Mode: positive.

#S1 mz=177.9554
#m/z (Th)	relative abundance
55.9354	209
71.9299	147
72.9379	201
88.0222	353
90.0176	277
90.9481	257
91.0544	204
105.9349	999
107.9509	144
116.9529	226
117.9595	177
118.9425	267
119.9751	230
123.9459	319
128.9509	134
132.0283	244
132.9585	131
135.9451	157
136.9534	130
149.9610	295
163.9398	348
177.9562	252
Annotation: Likely inorganic or metal-containing ion. Retention 24.4 min. CE 30.

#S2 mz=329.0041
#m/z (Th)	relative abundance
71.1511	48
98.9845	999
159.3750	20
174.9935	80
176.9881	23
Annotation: Best ion formula, uncertain: C9H19Cl3O4P+. What was isolated is the M+2 isotope of that ion. Retention 24.5 min. CE 30.

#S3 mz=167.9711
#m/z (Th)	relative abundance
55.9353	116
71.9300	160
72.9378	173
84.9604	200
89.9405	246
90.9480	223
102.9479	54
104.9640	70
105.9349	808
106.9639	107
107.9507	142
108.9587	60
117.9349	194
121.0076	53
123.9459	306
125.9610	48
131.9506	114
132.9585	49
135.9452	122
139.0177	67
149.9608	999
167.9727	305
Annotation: Likely inorganic or metal-containing ion. Retention 24.5 min. CE 30.

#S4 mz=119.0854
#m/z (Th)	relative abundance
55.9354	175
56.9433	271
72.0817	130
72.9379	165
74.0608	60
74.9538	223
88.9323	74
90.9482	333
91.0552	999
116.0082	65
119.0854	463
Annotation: Composition C9H11+; not identified further. May be an in-source fragment. The spectrum may be mixed. Retention 24.5 min. CE 30.

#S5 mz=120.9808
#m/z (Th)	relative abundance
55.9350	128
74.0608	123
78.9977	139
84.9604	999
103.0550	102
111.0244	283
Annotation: Likely inorganic or metal-containing ion. A better scan would help confirm this. Retention 24.5 min. CE 30.

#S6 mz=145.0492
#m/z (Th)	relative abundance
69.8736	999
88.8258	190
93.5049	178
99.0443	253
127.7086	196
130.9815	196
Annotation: Composition C6H9O4+; not identified further. A better scan would help confirm this. Much of the strong signal is not assigned to this ion. Retention 24.5 min. CE 30.

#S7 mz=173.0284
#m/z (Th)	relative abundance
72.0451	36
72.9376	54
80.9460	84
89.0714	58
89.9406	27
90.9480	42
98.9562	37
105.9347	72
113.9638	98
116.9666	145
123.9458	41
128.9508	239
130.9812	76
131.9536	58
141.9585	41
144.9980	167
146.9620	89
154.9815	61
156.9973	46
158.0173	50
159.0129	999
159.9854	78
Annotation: Likely inorganic or metal-containing ion. Retention 24.6 min. CE 30.

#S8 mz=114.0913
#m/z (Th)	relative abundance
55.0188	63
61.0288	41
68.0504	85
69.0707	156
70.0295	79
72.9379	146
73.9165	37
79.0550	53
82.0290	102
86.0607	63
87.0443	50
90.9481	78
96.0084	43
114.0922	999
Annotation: [M+H]+ of C6H11NO, probably Caprolactam, OC1=NCCCCC1. Retention 24.6 min. CE 30.
Peaks:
  55.0188 = C3H3O+ (loss of C3H9N)
  68.0504 = C4H6N+ (loss of C2H6O)
  69.0707 = C5H9+ (loss of CH3NO)
  70.0295 = C3H4NO+ (loss of C3H8)
  79.0550 = C6H7+ (loss of H2O + NH3)
  86.0607 = C4H8NO+ (loss of C2H4)
  114.0922 = C6H12NO+ precursor
Candidates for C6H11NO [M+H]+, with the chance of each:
  Caprolactam, OC1=NCCCCC1: 0.76
  not listed: 0.24

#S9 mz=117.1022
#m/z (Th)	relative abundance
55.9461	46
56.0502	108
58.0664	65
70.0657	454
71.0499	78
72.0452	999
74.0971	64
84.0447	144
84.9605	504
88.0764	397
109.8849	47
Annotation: Likely formula C5H12N2O ([M+H]+, ion C5H13N2O+). The spectrum may be mixed. Retention 24.6 min. CE 30.
Peaks:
  56.0502 = C3H6N+ (loss of C2H7NO)
  70.0657 = C4H8N+ (loss of CH5NO)
  71.0499 = C4H7O+ (loss of CH6N2)
  72.0452 = C3H6NO+ (loss of C2H7N)
  74.0971 = C4H12N+ (loss of HNCO)
  88.0764 = C4H10NO+ (loss of CH3N)
Candidates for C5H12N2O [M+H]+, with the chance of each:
  Tetramethylurea, CN(C)C(=O)N(C)C: 0.56
  not listed: 0.44

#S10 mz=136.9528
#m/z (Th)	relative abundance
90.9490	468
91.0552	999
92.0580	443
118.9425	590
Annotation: Probably not a sample metabolite as such: iron adduct ion, FeCH5O4+. A better scan would help confirm this. Retention 24.6 min. CE 30.

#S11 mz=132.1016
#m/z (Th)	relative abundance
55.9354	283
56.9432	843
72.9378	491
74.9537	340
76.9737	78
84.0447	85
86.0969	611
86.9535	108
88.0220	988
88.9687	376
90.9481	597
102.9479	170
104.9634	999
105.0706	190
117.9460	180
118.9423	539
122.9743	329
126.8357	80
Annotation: Composition C6H14NO2+; not identified further. Much of the strong signal is not assigned to this ion. Retention 24.6 min. CE 30.

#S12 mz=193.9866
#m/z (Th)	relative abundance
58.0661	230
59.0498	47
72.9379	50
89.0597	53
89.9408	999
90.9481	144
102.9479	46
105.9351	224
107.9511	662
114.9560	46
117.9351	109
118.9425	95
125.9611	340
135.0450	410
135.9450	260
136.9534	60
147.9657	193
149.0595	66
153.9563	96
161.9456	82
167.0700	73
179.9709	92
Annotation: Likely inorganic or metal-containing ion. Retention 24.6 min. CE 30.

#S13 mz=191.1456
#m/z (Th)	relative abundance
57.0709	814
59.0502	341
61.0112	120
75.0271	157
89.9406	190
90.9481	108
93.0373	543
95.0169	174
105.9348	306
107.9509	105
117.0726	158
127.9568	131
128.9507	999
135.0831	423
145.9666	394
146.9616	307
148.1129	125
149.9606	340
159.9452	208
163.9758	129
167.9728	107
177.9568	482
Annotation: Neutral losses: C4H8 to 135.0831. No formula scored well. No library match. Retention 24.6 min. CE 30.

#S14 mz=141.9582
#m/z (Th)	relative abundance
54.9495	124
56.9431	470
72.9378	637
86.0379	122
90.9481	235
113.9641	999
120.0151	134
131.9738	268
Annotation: Likely inorganic or metal-containing ion. Retention 24.7 min. CE 30.

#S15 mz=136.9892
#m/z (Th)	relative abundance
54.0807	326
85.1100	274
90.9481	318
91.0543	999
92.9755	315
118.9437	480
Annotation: Likely inorganic or metal-containing ion. A better scan would help confirm this. Retention 24.7 min. CE 30.

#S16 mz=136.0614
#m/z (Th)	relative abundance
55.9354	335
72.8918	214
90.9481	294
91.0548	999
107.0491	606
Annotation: Best ion formula, uncertain: C5H6N5+. May be an in-source fragment. Retention 24.7 min. CE 30.

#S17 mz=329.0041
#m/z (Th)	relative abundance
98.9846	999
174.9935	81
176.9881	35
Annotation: Best ion formula, uncertain: C9H19Cl3O4P+. What was isolated is the M+2 isotope of that ion. Retention 24.7 min. CE 30.

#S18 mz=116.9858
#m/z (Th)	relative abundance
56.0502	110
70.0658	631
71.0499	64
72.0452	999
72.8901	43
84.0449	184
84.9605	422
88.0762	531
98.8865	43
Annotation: Neutral losses: CH4O to 84.9605. No formula scored well. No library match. Retention 24.7 min. CE 30.

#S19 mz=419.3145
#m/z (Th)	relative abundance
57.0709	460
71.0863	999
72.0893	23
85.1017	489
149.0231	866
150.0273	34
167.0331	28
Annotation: By mass alone: 85.1017 C6H13+, 71.0863 C5H11+. No formula scored well. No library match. Retention 24.7 min. CE 30.

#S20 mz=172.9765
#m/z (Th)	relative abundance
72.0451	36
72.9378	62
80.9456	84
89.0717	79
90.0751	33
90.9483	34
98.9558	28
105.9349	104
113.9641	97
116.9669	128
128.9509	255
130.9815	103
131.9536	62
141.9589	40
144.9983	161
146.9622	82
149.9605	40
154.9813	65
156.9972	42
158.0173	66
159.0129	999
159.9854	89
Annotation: Likely inorganic or metal-containing ion. Retention 24.7 min. CE 30.

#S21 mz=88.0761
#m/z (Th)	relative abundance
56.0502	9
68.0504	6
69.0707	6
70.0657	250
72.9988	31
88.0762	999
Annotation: Composition C4H10NO+; not identified further. Retention 24.7 min. CE 30.
Peaks:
  70.0657 = C4H8N+ (loss of H2O)
  88.0762 = C4H10NO+ precursor
Candidates, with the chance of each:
  Diethanolamine, OCCNCCO as [M+H-H2O]+: 0.28
  1,2-dimethylaziridin-2-ol, CN1CC1(C)O as [M+H]+: 0.05
  2-(1-Aziridinyl)ethanol, OCCN1CC1 as [M+H]+: 0.04
  not listed: 0.63

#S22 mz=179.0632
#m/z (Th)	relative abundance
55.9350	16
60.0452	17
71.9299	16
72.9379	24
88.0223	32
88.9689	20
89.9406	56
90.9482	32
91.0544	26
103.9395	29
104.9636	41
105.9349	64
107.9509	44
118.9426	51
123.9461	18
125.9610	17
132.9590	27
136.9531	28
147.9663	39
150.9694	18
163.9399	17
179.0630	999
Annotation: Likely inorganic or metal-containing ion. Retention 24.7 min. CE 30.

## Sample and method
Species: Homo sapiens
MS platform: Agilent 6545 QTOF
Preparation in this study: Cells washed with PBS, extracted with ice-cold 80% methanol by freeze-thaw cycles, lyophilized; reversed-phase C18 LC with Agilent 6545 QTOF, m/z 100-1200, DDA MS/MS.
Extract: 80% methanol
Strain: MDA-MB-231
Genotype: control (empty vector)
Material: breast cancer cells
This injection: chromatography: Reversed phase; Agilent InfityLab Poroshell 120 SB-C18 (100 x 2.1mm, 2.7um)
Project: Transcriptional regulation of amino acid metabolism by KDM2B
